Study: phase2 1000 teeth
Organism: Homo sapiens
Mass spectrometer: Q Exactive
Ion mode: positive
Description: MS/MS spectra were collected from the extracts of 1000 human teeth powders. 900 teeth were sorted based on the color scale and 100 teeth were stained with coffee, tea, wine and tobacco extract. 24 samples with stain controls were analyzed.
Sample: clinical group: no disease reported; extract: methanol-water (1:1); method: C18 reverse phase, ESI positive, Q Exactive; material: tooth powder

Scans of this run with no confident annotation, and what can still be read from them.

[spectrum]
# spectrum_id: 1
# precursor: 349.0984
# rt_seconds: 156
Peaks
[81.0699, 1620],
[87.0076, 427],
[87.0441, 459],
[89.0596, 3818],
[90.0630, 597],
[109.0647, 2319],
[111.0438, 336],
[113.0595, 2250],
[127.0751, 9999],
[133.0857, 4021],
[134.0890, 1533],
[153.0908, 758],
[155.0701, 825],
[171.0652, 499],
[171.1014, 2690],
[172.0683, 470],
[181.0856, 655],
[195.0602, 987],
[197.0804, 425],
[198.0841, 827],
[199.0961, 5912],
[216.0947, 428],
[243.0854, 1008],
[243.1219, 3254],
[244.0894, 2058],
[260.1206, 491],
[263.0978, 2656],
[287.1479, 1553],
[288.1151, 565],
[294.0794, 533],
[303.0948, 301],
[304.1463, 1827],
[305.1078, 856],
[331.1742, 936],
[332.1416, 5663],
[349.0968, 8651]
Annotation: Neutral losses: C3H2O3 to 263.0978. Fragments with one fitting formula: 133.0857 C6H13O3+, 127.0751 C7H11O2+, 113.0595 C6H9O2+, 109.0647 C7H9O+, 89.0596 C4H9O2+, 81.0699 C6H9+. Formula: undetermined. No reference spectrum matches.

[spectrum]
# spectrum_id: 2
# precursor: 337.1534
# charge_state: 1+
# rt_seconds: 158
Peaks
[83.0491, 235],
[87.0441, 387],
[89.0597, 554],
[91.0540, 277],
[93.0698, 707] [C7H9+],
[101.0600, 297],
[103.0539, 246],
[111.0437, 392],
[112.0473, 236],
[113.0596, 9999] [C6H9O2+],
[114.0630, 592],
[117.0003, 280],
[121.0647, 8686] [C8H9O+],
[129.0534, 613],
[130.0579, 226],
[133.0859, 641],
[135.0805, 312],
[145.0317, 326],
[155.0706, 393],
[156.0738, 418],
[160.1086, 311],
[173.0807, 6015],
[174.0841, 7426],
[187.0423, 227],
[189.0656, 1819] [C10H9N2O2+],
[203.0730, 415],
[214.1151, 597],
[217.0970, 9584] [C12H13N2O2+],
[231.0675, 269],
[275.1241, 221],
[291.1265, 331],
[302.1681, 220],
[309.1226, 270],
[319.1236, 5244],
[320.1413, 204],
[337.1553, 8378] [C20H21N2O3+ (precursor)]
Annotation: Likely formula C20H20N2O3 ([M+H]+, ion C20H21N2O3+). Confidence 0.83.

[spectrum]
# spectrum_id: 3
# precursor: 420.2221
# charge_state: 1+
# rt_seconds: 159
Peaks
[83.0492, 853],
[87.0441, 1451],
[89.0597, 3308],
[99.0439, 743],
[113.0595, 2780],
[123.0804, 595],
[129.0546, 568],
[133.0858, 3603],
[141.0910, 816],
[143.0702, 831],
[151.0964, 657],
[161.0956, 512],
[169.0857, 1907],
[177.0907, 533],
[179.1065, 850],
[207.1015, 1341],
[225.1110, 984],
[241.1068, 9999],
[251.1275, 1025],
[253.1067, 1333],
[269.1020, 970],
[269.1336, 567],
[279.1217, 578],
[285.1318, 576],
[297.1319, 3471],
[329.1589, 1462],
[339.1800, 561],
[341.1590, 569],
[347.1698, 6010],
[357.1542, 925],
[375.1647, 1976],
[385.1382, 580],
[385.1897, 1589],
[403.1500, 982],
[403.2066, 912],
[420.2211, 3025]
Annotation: Neutral losses: C2H7N to 375.1647, C3H9NO2 to 329.1589. Fragments with one fitting formula: 151.0964 C6H15O4+, 143.0702 C7H11O3+, 141.0910 C8H13O2+, 133.0858 C6H13O3+, 129.0546 C6H9O3+, 123.0804 C8H11O+, 113.0595 C6H9O2+, 99.0439 C5H7O2+, 89.0597 C4H9O2+, 87.0441 C4H7O2+, 83.0492 C5H7O+. Formula: undetermined. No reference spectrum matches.

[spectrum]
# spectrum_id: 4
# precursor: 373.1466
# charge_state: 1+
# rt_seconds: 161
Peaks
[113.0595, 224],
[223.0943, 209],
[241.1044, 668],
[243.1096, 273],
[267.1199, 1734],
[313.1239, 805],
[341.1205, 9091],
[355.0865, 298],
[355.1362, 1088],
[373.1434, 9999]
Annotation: Neutral losses: H2O to 355.1362, CH4O to 341.1205. Ranked ion formulas (unconfirmed): C15H26NaO9+ 0.75. If right, neutral C15H26O9, [M+Na]+. Assuming C15H26NaO9+: main product ions: 355.1362 C15H24NaO8+, 341.1205 C14H22NaO8+, 313.1239 C13H22NaO7+, 267.1199 C12H20NaO5+, 241.1044 C10H18NaO5+. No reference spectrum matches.

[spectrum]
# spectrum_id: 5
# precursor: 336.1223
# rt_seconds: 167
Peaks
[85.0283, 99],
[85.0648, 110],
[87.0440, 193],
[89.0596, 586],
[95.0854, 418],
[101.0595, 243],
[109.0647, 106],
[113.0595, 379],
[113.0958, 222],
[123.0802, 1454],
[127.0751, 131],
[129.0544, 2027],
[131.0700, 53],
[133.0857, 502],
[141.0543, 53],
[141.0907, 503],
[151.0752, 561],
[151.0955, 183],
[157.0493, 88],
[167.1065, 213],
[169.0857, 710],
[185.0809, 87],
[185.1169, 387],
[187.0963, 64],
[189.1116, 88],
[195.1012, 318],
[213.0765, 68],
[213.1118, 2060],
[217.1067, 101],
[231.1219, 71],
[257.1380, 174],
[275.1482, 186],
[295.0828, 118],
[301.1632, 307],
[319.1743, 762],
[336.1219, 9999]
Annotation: Fragments with one fitting formula: 141.0907 C8H13O2+, 133.0857 C6H13O3+, 129.0544 C6H9O3+, 127.0751 C7H11O2+, 123.0802 C8H11O+, 113.0958 C7H13O+, 113.0595 C6H9O2+, 109.0647 C7H9O+, 101.0595 C5H9O2+, 95.0854 C7H11+, 89.0596 C4H9O2+, 87.0440 C4H7O2+, 85.0648 C5H9O+. Formula: undetermined. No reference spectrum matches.

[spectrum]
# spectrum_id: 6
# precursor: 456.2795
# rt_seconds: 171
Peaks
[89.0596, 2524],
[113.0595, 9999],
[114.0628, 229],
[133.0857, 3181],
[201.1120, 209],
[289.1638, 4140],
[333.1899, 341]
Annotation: Fragments with one fitting formula: 133.0857 C6H13O3+, 113.0595 C6H9O2+, 89.0596 C4H9O2+. Formula: undetermined. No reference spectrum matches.

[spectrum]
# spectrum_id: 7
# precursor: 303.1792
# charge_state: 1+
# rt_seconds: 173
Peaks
[89.0596, 608] [C4H9O2+],
[109.0646, 212],
[109.1010, 355],
[113.0595, 4497] [C6H9O2+],
[123.1166, 1280] [C9H15+],
[125.0958, 234],
[129.0544, 1094] [C6H9O3+],
[133.0857, 612] [C6H13O3+],
[151.1115, 3061] [C10H15O+],
[169.1221, 1232] [C10H17O2+],
[179.1064, 3845],
[197.0796, 317],
[197.1169, 9999] [C11H17O3+],
[241.1429, 296],
[303.1783, 446] [C15H27O6+ (precursor)]
Annotation: Best ion formula, uncertain: C15H27O6+. Confidence 0.88.

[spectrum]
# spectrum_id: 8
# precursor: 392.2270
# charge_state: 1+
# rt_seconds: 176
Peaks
[83.0492, 3029] [C5H7O+],
[87.0440, 427] [C4H7O2+],
[88.0758, 288],
[89.0596, 2346] [C4H9O2+],
[95.0852, 281],
[101.0597, 340],
[107.0854, 445] [C8H11+],
[113.0595, 9999] [C6H9O2+],
[129.0543, 816] [C6H9O3+],
[133.0857, 1938] [C6H13O3+],
[135.0802, 471] [C9H11O+],
[137.0959, 292],
[139.0751, 346],
[151.0964, 272],
[151.1116, 757] [C10H15O+],
[153.0908, 274],
[169.1221, 1915] [C10H17O2+],
[173.0808, 454] [C8H13O4+],
[179.1062, 576] [C11H15O2+],
[189.0907, 837] [C12H13O2+],
[197.1169, 3708] [C11H17O3+],
[207.1013, 304],
[211.1087, 307],
[219.1224, 609] [C10H19O5+],
[225.1120, 855],
[227.1270, 363],
[241.1068, 342],
[241.1437, 348],
[251.1271, 307],
[255.1224, 265],
[269.1377, 8124],
[313.1627, 302],
[334.1342, 653],
[357.1913, 448] [C18H29O7+],
[375.2015, 1503] [C18H31O8+],
[392.2268, 1393] [C18H34NO8+ (precursor)]
Annotation: Best ion formula, uncertain: C18H34NO8+. Confidence 0.63.

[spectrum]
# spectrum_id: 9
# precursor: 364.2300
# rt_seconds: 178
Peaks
[113.0594, 9999] [C6H9O2+],
[123.1165, 267],
[151.1114, 852] [C10H15O+],
[155.0699, 304],
[157.0857, 278],
[169.1220, 277],
[173.0805, 384],
[179.1063, 1254] [C11H15O2+],
[197.1168, 4836] [C11H17O3+],
[219.1224, 622] [C10H19O5+],
[241.1430, 1587],
[347.2058, 462] [C17H31O7+]
Annotation: Best ion formula, uncertain: C17H34NO7+. Confidence 0.51.

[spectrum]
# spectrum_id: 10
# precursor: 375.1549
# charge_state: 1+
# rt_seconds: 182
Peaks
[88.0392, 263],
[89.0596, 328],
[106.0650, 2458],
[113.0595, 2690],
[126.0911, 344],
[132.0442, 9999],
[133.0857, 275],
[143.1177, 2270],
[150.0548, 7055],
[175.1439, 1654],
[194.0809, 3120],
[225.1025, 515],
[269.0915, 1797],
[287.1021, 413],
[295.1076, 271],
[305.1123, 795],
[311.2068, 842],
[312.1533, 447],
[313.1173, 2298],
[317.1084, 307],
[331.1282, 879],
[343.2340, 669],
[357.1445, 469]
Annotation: Ranked ion formulas (unconfirmed): C19H23N2O6+ 0.64. If right, neutral C19H22N2O6, [M+H]+. Assuming C19H23N2O6+: main product ions: 357.1445 C19H21N2O5+, 331.1282 C17H19N2O5+, 313.1173 C17H17N2O4+, 305.1123 C15H17N2O5+, 287.1021 C15H15N2O4+, 269.0915 C15H13N2O3+, 225.1025 C14H13N2O+, 194.0809 C10H12NO3+, 150.0548 C8H8NO2+, 143.1177 C7H15N2O+, 132.0442 C8H6NO+, 113.0595 C6H9O2+, 106.0650 C7H8N+. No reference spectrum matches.

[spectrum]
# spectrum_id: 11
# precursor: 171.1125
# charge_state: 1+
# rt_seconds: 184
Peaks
[83.0855, 9999] [C6H11+],
[88.9526, 218],
[89.0709, 327],
[98.0963, 529] [C6H12N+],
[100.1120, 581] [C6H14N+],
[126.0912, 551] [C7H12NO+],
[128.1068, 1626] [C7H14NO+],
[143.1177, 815] [C7H15N2O+],
[171.1131, 2365] [C8H15N2O2+ (precursor)]
Annotation: Likely formula C8H14N2O2 ([M+H]+, ion C8H15N2O2+). Confidence 0.89.
Chance of each structure for C8H14N2O2 [M+H]+: 11% 1,4-diazecane-2,3-dione, O=C1NCCCCCCNC1=O | 89% none of these

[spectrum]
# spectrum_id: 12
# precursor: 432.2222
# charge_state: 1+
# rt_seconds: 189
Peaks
[87.0439, 3054] [C4H7O2+],
[89.0595, 1166],
[113.0594, 499] [C6H9O2+],
[121.1009, 1352] [C9H13+],
[133.0856, 985],
[149.0958, 238],
[151.0750, 212],
[167.1063, 776] [C10H15O2+],
[177.0906, 633] [C11H13O2+],
[191.1062, 1160] [C12H15O2+],
[209.1168, 290],
[219.1013, 586] [C13H15O3+],
[221.1169, 271],
[237.1116, 1490] [C13H17O4+],
[239.1272, 366],
[263.1271, 213],
[281.1375, 704] [C15H21O5+],
[309.1322, 9999] [C14H19N3O5+•],
[311.1480, 214],
[325.1634, 286],
[327.1433, 582] [C17H19N4O3+],
[353.1588, 825] [C19H21N4O3+],
[355.1745, 885] [C19H23N4O3+],
[369.1903, 241],
[371.1695, 683] [C19H23N4O4+],
[397.1844, 1217],
[415.1955, 4423] [C21H27N4O5+]
Annotation: Best ion formula, uncertain: C21H30N5O5+. Confidence 0.58.

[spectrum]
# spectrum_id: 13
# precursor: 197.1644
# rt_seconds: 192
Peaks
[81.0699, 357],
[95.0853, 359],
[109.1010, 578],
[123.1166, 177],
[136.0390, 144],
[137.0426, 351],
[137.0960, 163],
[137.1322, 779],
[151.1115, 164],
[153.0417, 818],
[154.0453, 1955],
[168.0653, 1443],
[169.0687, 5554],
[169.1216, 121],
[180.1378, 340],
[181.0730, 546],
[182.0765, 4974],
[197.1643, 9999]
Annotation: Composition C11H21N2O+; not identified further. A better scan would help confirm this.

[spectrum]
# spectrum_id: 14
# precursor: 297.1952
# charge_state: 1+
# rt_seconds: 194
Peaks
[81.0698, 133],
[83.0856, 177],
[84.0807, 126],
[86.0963, 479] [C5H12N+],
[89.0597, 146],
[95.0854, 148],
[105.0693, 108],
[107.0855, 195] [C8H11+],
[109.1009, 171],
[113.0596, 352],
[119.0490, 428] [C8H7O+],
[121.1009, 387] [C9H13+],
[123.0550, 160],
[123.0802, 197] [C8H11O+],
[123.1167, 260] [C9H15+],
[124.1120, 897] [C8H14N+],
[133.0858, 145],
[135.1167, 168],
[146.0967, 141],
[150.1275, 1128] [C10H16N+],
[158.0957, 107],
[163.0751, 326],
[206.1416, 130],
[214.1587, 334] [C15H20N+],
[215.1178, 200] [C13H15N2O+],
[226.1582, 199] [C16H20N+],
[232.9279, 105],
[252.1740, 565] [C18H22N+],
[267.1584, 96],
[269.2006, 4768] [C18H25N2+],
[297.1954, 9999] [C19H25N2O+ (precursor)]
Annotation: Likely formula C19H24N2O ([M+H]+, ion C19H25N2O+). Confidence 0.83.

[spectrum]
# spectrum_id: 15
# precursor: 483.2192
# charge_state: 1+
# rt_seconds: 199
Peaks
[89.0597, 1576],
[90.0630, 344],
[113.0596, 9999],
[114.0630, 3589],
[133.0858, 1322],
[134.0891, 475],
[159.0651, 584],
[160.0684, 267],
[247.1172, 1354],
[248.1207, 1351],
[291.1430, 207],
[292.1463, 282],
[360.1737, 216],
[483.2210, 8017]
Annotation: Fragments with one fitting formula: 159.0651 C7H11O4+, 133.0858 C6H13O3+, 113.0596 C6H9O2+, 89.0597 C4H9O2+. Formula: undetermined. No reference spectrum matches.

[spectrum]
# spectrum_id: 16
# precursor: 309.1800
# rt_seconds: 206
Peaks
[83.0856, 1920] [C6H11+],
[85.0285, 267],
[87.0440, 879] [C4H7O2+],
[93.0697, 272],
[100.1120, 224],
[107.0852, 226],
[113.0595, 245],
[121.0646, 660] [C8H9O+],
[128.1068, 962] [C7H14NO+],
[129.0544, 1255] [C6H9O3+],
[135.0803, 305],
[137.0596, 467] [C8H9O2+],
[143.1177, 522] [C7H15N2O+],
[145.1335, 227],
[163.0752, 696] [C10H11O2+],
[171.1126, 9999] [C8H15N2O2+],
[215.1391, 477] [C10H19N2O3+],
[225.1120, 1261] [C12H17O4+],
[268.9778, 286],
[273.1840, 269],
[285.0087, 260],
[291.1950, 409]
Annotation: Likely formula C16H24N2O4 ([M+H]+, ion C16H25N2O4+). Confidence 0.83.
